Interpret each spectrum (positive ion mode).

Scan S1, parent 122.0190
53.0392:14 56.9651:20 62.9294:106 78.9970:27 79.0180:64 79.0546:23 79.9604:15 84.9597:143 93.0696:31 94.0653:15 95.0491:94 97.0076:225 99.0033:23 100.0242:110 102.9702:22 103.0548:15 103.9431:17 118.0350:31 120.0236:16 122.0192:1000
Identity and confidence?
Not annotated. Elutes at 0.3 min.

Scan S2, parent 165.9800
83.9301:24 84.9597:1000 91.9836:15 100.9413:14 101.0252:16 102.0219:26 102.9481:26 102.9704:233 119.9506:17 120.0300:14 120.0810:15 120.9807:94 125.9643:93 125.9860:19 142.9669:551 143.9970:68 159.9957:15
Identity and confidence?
Reads as inorganic or metal-containing ion. Estimated probability 0.80. Elutes at 0.2 min.

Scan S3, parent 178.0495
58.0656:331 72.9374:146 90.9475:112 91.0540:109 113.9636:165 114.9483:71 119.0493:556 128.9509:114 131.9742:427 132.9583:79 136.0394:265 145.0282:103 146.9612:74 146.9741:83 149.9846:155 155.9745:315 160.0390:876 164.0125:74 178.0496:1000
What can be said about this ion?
C9H8NO3+; most likely C9H7NO3 as [M+H]+. No structure assigned. Elutes at 0.2 min.

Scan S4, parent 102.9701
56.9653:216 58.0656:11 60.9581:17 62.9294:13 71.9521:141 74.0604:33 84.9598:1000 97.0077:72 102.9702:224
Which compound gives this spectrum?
Reads as inorganic or metal-containing ion. Estimated probability 0.80. Elutes at 0.1 min.

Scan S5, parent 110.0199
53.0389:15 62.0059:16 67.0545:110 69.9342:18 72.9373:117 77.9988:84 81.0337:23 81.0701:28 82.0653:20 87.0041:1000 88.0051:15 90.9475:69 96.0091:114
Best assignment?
Likely magnesium adduct ion: MgC2H4N3O+. A better scan would help confirm this. Estimated probability 0.90. Elutes at 0.2 min.

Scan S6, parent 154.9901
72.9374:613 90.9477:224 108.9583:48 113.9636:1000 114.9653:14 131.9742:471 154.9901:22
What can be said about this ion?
Reads as inorganic or metal-containing ion. Estimated probability 0.80. Elutes at 0.1 min.

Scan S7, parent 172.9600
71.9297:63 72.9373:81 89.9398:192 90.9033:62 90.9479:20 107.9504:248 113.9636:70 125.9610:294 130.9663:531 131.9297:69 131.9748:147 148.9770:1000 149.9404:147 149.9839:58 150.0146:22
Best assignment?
Reads as inorganic or metal-containing ion. Estimated probability 0.80. Elutes at 0.2 min.

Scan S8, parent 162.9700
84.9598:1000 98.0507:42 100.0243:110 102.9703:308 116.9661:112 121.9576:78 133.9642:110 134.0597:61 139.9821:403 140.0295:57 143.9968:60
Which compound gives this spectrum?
Reads as inorganic or metal-containing ion. Estimated probability 0.80. Elutes at 0.3 min.

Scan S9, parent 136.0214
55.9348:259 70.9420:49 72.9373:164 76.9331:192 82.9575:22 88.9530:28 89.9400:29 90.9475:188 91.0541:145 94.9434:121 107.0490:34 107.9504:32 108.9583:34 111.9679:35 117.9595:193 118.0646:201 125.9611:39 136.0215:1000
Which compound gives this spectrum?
Reads as inorganic or metal-containing ion. A better scan would help confirm this. Estimated probability 0.78. Elutes at 0.2 min.

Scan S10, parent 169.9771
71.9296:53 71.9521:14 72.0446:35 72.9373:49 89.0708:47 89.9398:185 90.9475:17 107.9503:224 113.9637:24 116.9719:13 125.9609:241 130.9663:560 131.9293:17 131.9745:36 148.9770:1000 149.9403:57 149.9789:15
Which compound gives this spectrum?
Reads as inorganic or metal-containing ion. Estimated probability 0.80. Elutes at 0.6 min.

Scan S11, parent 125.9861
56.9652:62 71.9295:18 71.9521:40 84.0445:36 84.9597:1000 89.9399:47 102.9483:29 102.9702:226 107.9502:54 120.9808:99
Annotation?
Likely calcium adduct ion: CaC3H4NO2+. Estimated probability 0.65. Elutes at 0.5 min.

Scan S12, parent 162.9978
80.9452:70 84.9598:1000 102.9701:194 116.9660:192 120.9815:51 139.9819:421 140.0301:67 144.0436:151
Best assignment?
Reads as inorganic or metal-containing ion. Estimated probability 0.80. Elutes at 0.2 min.

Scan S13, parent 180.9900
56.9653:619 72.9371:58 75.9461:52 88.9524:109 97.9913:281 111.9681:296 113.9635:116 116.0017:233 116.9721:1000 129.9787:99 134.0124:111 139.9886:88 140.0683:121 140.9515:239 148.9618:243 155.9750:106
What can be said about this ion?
Reads as inorganic or metal-containing ion. Estimated probability 0.80. Elutes at 0.2 min.

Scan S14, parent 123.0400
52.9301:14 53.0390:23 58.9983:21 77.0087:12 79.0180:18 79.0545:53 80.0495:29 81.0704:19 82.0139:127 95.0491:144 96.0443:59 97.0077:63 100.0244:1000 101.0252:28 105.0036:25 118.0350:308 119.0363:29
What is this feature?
Likely magnesium adduct ion: MgC4H7N2O+. Estimated probability 0.92. Elutes at 0.2 min.

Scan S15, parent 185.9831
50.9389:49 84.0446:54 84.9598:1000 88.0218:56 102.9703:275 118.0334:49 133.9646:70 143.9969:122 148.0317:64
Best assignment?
Reads as inorganic or metal-containing ion. Estimated probability 0.80. Elutes at 0.3 min.

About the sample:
Acquired on: Q Exactive
Run type: blank
Dataset: Fecal characterization test dataset
Repository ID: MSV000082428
